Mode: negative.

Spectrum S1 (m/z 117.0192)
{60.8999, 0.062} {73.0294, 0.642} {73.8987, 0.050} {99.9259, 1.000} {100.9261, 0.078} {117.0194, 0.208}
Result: [M-H]- of C4H6O4, probably Succinic acid, O=C(O)CCC(=O)O. The spectrum may be mixed. Eluted at 4.5 min. CE 57.

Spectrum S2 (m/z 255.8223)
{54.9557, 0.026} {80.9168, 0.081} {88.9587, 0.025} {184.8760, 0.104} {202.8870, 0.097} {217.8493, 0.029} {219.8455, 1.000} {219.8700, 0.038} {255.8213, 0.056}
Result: Reads as inorganic or metal-containing ion. (p = 0.80). Eluted at 4.5 min. CE 57.

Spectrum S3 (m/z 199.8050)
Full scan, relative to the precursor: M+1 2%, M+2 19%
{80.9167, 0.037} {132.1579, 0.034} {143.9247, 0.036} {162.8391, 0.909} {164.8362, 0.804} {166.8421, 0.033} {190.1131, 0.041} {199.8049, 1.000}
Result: Reads as inorganic or metal-containing ion. This scan alone may not settle the call. (p = 0.78). Eluted at 4.5 min. CE 57.

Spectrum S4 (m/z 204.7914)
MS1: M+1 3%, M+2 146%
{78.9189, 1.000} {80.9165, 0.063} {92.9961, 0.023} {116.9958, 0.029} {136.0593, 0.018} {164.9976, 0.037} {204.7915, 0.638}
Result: Reads as inorganic or metal-containing ion. (p = 0.80). Eluted at 4.5 min. CE 57.

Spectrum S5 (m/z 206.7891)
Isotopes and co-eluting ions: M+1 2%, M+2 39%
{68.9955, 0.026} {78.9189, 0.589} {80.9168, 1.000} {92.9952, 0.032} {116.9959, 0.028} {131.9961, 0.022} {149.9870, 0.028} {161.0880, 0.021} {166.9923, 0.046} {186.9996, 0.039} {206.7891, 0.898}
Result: Reads as inorganic or metal-containing ion. (p = 0.80). Eluted at 4.5 min. CE 57.

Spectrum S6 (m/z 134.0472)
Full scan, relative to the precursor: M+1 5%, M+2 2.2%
{56.0394, 0.023} {62.9984, 0.022} {90.8950, 0.023} {92.0251, 0.121}[C4H2N3- (loss of CH2N2)] {104.9215, 0.025} {107.0363, 0.350}[C4H3N4- (loss of HCN)] {134.0472, 1.000}[C5H4N5- precursor]
Result: [M-H]- of C5H5N5; best candidate, uncertain: Adenine, Nc1nc[nH]c2ncnc1-2. (p = 0.62). Eluted at 4.5 min. CE 57.
Structure candidates for C5H5N5 [M-H]-, most likely first: Adenine, Nc1nc[nH]c2ncnc1-2, p=0.62; 1H-Pyrazolo[3,4-d]pyrimidin-4-amine, Nc1ncnc2[nH]ncc12, p=0.04; something else, p=0.34

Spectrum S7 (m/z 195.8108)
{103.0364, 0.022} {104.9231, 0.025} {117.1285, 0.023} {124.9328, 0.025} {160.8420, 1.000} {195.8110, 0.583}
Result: Reads as inorganic or metal-containing ion. (p = 0.65). Eluted at 4.5 min. CE 57.

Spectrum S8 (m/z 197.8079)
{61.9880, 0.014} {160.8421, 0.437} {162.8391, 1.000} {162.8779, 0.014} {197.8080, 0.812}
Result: Reads as inorganic or metal-containing ion. This scan alone may not settle the call. (p = 0.77). Eluted at 4.5 min. CE 57.

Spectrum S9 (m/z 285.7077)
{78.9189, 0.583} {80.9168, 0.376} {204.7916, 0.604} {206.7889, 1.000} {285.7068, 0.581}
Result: Reads as inorganic or metal-containing ion. (p = 0.80). Eluted at 4.5 min. CE 57.

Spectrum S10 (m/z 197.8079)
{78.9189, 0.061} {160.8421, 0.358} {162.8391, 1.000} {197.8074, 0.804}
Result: Reads as inorganic or metal-containing ion. This scan alone may not settle the call. (p = 0.78). Eluted at 4.5 min. CE 57.

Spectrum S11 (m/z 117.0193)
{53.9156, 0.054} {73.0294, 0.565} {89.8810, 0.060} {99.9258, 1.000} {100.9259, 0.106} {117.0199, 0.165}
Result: Composition C4H5O4-; not identified further. This scan alone may not settle the call. The spectrum may be mixed. Eluted at 4.5 min. CE 57.

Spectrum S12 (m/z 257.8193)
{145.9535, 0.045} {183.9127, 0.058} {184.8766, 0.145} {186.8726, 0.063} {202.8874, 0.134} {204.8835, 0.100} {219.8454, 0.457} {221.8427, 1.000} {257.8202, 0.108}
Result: Reads as inorganic or metal-containing ion. (p = 0.80). Eluted at 4.5 min. CE 57.

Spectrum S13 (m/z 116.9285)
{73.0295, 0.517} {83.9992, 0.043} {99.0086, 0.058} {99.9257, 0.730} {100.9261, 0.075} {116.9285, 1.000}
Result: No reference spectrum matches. No confident formula. The spectrum may be mixed. Eluted at 4.5 min. CE 57.

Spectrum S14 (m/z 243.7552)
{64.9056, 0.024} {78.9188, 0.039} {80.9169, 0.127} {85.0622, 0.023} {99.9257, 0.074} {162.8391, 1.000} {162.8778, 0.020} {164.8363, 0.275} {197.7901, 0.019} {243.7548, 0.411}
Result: Reads as inorganic or metal-containing ion. (p = 0.80). Eluted at 4.5 min. CE 57.

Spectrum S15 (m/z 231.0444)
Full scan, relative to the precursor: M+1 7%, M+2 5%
{74.0248, 0.819}[C2H4NO2- (loss of C6H7NO2S)] {78.9190, 0.336} {80.8688, 0.158} {80.9171, 0.235} {100.0039, 0.456}[C3H2NO3- (loss of C5H9NOS)] {109.0408, 0.355}[C5H5N2O- (loss of C3H6O3S)] {130.9910, 0.114} {153.0668, 0.157}[C7H9N2O2- (loss of CH2O2S)] {181.1348, 0.122} {185.0567, 1.000}[C7H9N2O4- (loss of CH2S)] {185.8183, 0.283} {187.9417, 0.139}
Result: Tentatively 2-[(3-acetyl-1,3-thiazolidine-4-carbonyl)amino]acetic acid, CC(=O)N1CSCC1C(=O)NCC(=O)O or a related isomer (C8H12N2O4S, [M-H]-). This scan alone may not settle the call. (p = 0.51). Eluted at 4.5 min. CE 57.
Structure candidates for C8H12N2O4S [M-H]-, most likely first: 2-[(3-acetyl-1,3-thiazolidine-4-carbonyl)amino]acetic acid, CC(=O)N1CSCC1C(=O)NCC(=O)O, p=0.51; something else, p=0.49

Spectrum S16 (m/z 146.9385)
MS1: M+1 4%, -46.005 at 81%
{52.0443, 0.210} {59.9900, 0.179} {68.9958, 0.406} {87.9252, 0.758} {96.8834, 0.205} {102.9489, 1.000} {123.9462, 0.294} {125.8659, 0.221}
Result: Probably not a sample metabolite as such: iron adduct ion, FeC2H3O4-. (p = 0.96). Eluted at 4.5 min. CE 57.

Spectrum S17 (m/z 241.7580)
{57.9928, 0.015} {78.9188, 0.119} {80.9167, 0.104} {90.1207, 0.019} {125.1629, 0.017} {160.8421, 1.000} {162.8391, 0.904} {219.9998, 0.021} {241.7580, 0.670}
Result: Reads as inorganic or metal-containing ion. (p = 0.80). Eluted at 4.5 min. CE 57.

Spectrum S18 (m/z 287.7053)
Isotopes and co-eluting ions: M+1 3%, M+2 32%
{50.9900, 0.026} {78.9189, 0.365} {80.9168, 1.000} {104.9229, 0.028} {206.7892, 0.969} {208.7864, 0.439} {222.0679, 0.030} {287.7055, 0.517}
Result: Reads as inorganic or metal-containing ion. (p = 0.80). Eluted at 4.5 min. CE 57.

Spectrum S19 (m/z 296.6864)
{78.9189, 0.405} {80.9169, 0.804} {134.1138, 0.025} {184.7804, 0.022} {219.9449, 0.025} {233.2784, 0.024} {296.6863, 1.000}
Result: Reads as inorganic or metal-containing ion. (p = 0.65). Eluted at 4.5 min. CE 57.

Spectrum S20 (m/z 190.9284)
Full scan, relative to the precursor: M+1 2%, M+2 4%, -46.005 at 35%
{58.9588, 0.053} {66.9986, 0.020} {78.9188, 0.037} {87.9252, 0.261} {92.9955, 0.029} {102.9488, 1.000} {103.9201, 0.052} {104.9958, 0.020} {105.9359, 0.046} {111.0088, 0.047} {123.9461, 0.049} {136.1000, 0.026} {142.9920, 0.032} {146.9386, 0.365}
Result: Reads as inorganic or metal-containing ion. (p = 0.80). Eluted at 4.5 min. CE 57.

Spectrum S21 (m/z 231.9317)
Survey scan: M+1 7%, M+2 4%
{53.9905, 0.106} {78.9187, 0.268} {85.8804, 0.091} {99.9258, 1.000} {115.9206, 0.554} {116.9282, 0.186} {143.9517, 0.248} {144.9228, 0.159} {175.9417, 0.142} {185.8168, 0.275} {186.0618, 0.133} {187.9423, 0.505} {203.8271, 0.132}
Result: Reads as inorganic or metal-containing ion. (p = 0.80). Eluted at 4.6 min. CE 57.

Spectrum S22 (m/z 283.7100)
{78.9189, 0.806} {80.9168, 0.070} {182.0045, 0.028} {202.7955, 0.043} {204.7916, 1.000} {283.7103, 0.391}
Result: Reads as inorganic or metal-containing ion. (p = 0.80). Eluted at 4.5 min. CE 57.

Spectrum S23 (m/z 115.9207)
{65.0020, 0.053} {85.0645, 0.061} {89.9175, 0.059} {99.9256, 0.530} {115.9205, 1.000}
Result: Reads as inorganic or metal-containing ion. (p = 0.65). Eluted at 4.5 min. CE 57.

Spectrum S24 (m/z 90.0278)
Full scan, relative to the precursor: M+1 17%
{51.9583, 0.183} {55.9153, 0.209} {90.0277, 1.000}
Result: Composition C3H5O3-; not identified further. The selected precursor is its M+1 isotope peak. Eluted at 4.5 min. CE 57.

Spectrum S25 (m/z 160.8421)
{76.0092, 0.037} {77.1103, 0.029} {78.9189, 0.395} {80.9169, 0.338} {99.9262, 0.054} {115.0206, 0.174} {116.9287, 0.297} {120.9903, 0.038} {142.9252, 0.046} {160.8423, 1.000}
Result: Reads as inorganic or metal-containing ion. (p = 0.80). Eluted at 4.5 min. CE 57.

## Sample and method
Sample origin: Homo sapiens
Instrument: Thermo Q Exactive HF hybrid Orbitrap
Sample: time: 4 days; strain: A549; treatment: mock infection (DMEM only); material: A549 cells; genotype: Human
Title: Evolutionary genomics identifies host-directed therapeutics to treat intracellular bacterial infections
